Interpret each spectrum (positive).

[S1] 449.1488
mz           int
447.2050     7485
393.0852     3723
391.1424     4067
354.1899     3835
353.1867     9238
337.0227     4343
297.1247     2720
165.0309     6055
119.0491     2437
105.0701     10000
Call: Small ions: 105.0701 C8H9+. No confident formula. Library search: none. The spectrum may be mixed. Retention 321 s. Energy setting: 30.

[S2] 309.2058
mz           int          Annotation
207.1376     1204         C13H19O2+
195.1377     812          C12H19O2+
189.1268     514          C13H17O+
173.0959     1554
145.1010     1379         C11H13+
120.0526     939
119.0492     10000        C8H7O+
109.1013     443          C8H13+
69.0706      482          C5H9+
57.0707      505          C4H9+
Call: Best ion formula, uncertain: C18H29O4+. This spectrum alone may not be enough to confirm it. Estimated probability 0.65. The spectrum may be mixed. Retention 321 s. Energy setting: 30.

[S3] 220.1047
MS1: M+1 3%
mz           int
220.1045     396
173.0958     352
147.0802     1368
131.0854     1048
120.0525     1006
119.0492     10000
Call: The ion is C13H15O3+. What was isolated is the M+1 isotope of that ion. Estimated probability 0.91. Retention 321 s. Energy setting: 30.

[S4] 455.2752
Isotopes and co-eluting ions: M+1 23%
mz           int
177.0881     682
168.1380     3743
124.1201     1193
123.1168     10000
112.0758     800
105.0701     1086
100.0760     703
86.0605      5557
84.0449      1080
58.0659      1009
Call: Formula candidates: C23H39N2O7+, score 0.70. Top candidate: [M+H]+ of C23H38N2O7. Under C23H39N2O7+: fragments: 177.0881 C6H13N2O4+, 168.1380 C10H18NO+, 112.0758 C6H10NO+, 105.0701 C8H9+, 100.0760 C5H10NO+, 86.0605 C4H8NO+, 84.0449 C4H6NO+, 58.0659 C3H8N+. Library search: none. Retention 322 s. Energy setting: 30.

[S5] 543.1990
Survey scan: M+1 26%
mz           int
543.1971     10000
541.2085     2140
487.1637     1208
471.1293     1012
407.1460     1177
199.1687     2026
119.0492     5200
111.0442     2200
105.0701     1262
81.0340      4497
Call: Small ions: 111.0442 C6H7O2+, 105.0701 C8H9+, 81.0340 C5H5O+. No confident formula. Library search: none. Retention 323 s. Energy setting: 30.

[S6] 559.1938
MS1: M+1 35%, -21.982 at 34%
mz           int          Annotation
559.1924     7310         C30H32NaO9+ precursor
557.2025     637
541.1797     598
424.1442     731
423.1399     5117
222.0134     1443         C8H7NaO6+•
123.1169     1714
119.0491     10000        C8H7O+
111.0441     1426         C6H7O2+
105.0702     3003         C8H9+
Call: Ion C30H32NaO9+, likely [M+Na]+ of C30H32O9; structure open. Likely class: Benzene and substituted derivatives. Estimated probability 0.80. Retention 323 s. Energy setting: 30.

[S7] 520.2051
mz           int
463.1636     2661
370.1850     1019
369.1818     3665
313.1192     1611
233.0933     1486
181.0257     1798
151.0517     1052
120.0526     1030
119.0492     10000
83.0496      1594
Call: Small ions: 83.0496 C5H7O+. Formula candidates: C26H31N3NaO7+, score 0.23. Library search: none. The spectrum may be mixed. Retention 323 s. Energy setting: 30.

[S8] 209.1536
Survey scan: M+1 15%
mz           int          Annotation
209.1532     10000        C13H21O2+ precursor
141.0002     207
109.1013     55           C8H13+
95.0495      79           C6H7O+
57.0707      112          C4H9+
Call: Best ion formula, uncertain: C13H21O2+. Estimated probability 0.83. Retention 324 s. Energy setting: 30.

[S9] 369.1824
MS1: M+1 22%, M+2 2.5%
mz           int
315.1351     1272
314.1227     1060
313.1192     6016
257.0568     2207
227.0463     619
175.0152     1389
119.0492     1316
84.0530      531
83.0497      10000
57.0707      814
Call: Small ions: 83.0497 C5H7O+. No confident formula. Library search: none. Retention 324 s. Energy setting: 30.

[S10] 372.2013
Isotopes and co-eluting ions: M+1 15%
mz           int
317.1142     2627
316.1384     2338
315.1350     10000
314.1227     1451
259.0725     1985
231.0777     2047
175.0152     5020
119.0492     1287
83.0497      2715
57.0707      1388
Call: Small ions: 83.0497 C5H7O+. No confident formula. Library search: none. Retention 324 s. Energy setting: 30.

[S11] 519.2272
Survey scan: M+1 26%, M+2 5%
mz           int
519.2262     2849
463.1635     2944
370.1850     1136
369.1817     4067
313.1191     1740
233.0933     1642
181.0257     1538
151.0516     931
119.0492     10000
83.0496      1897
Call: Small ions: 83.0496 C5H7O+. No confident formula. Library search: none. Retention 325 s. Energy setting: 30.

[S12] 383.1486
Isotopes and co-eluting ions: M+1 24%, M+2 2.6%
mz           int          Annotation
120.0526     826
119.0492     10000        C8H7O+
112.0475     334
111.0442     2666         C6H7O2+
109.1015     357
105.0702     420          C8H9+
83.0497      820          C5H7O+
81.0340      708          C5H5O+
Call: Ion C22H23O6+, likely [M+H]+ of C22H22O6; structure open. Estimated probability 0.89. Retention 326 s. Energy setting: 30.
Chance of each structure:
  Cc1ccc(C(=O)OC2COC3C(OC(=O)c4ccc(C)cc4)COC23)cc1 as [M+H]+ 24%
  Cc1ccc(C(=O)OC2OC3COC(c4ccc(C)cc4)OC3C(O)C2O)cc1 as [M+H-H2O]+ 4%
  Cc1ccccc1C(=O)OC1COC2C(OC(=O)c3ccccc3C)COC12 as [M+H]+ 4%
  Cc1ccc(C(=O)OC2COC3C2OC2OC(c4ccc(C)cc4)OC23)cc1 as [M+H]+ (in silico) 3%
  none of these 65%

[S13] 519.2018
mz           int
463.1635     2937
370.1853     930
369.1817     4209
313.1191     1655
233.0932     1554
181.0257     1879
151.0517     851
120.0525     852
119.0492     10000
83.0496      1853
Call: Small ions: 83.0496 C5H7O+. No confident formula. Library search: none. The spectrum may be mixed. Retention 326 s. Energy setting: 30.

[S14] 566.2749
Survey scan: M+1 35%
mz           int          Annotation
520.2294     815
519.2255     1072         C30H33NO7+•
464.1672     403
463.1638     569
369.1818     845
265.1064     912
129.0546     552          C6H9O3+
120.0525     927
119.0492     10000        C8H7O+
89.0601      551
Call: Ion C32H40NO8+, likely [M+NH4]+ of C32H36O8; structure open. Estimated probability 0.80. Retention 327 s. Energy setting: 30.

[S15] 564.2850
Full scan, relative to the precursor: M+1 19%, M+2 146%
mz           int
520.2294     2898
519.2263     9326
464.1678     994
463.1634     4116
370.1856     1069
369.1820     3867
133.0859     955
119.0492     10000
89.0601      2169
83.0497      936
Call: Small ions: 133.0859 C6H13O3+, 89.0601 C4H9O2+, 83.0497 C5H7O+. No confident formula. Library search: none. Retention 327 s. Energy setting: 30.

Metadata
Organism or sample type: Cricetulus griseus
Instrument: Thermo Q Exactive Orbitrap
Extract: acidified chloroform/methanol (1:2)
Material: Golgi membrane from CHO cells
Sample: chromatography: Reversed phase; ACQUITY BEH C8 column (2.1 × 100 mm, 1.7 µm); Golgi membrane sample
Data set: Analysis of short chain phosphatidylcholine (PC) on the Golgi membrane
